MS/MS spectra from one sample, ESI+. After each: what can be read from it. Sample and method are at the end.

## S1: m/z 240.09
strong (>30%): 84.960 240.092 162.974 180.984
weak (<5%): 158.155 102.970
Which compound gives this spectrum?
Reads as inorganic or metal-containing ion. tR 127 s.

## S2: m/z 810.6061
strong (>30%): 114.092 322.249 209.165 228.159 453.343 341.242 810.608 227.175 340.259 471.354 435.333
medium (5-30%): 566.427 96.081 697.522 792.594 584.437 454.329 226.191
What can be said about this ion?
Low-mass fragments fit 114.092 C6H12NO+, 96.081 C6H10N+. tR 128 s.

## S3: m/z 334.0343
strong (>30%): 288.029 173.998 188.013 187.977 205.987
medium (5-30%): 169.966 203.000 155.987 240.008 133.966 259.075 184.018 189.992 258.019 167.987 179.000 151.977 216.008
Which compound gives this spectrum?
Likely iron adduct ion: FeC11H18O8+. tR 128 s.

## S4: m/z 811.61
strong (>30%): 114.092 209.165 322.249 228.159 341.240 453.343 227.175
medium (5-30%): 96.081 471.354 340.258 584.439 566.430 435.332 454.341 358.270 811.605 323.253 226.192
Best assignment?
Ion formula probably C42H80N7O8+. The selected precursor is its M+1 isotope peak. tR 129 s.

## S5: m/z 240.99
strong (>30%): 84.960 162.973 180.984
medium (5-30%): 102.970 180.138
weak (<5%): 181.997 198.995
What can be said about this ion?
Reads as inorganic or metal-containing ion. tR 130 s.

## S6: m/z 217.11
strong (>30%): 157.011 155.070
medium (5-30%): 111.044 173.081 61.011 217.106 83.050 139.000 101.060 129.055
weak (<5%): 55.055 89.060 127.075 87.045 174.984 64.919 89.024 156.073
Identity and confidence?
Low-mass fragments fit 83.050 C5H7O+. tR 130 s.

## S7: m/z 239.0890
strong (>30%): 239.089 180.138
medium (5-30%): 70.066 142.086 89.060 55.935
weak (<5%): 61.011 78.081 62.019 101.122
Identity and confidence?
Low-mass fragments fit 89.060 C4H9O2+, 70.066 C4H8N+. Commonly read as 70.066 (proline immonium), though other structures fit. tR 130 s.

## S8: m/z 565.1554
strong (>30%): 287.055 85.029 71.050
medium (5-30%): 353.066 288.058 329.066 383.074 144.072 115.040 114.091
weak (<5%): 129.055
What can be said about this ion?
Low-mass fragments fit 115.040 C5H7O3+, 114.091 C6H12NO+, 85.029 C4H5O2+, 71.050 C4H7O+. tR 131 s.

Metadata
Organism: Euphorbiaceae
MS platform: Q-Exactive Plus
Preparation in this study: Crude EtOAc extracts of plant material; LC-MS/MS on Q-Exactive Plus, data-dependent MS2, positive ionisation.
Extract: ethyl acetate
Setting: New Caledonia
Material: plant crude extract
Method: Q-Exactive Plus, ddMS2, positive mode
Project: New Caledonian Euphorbiaceae part2
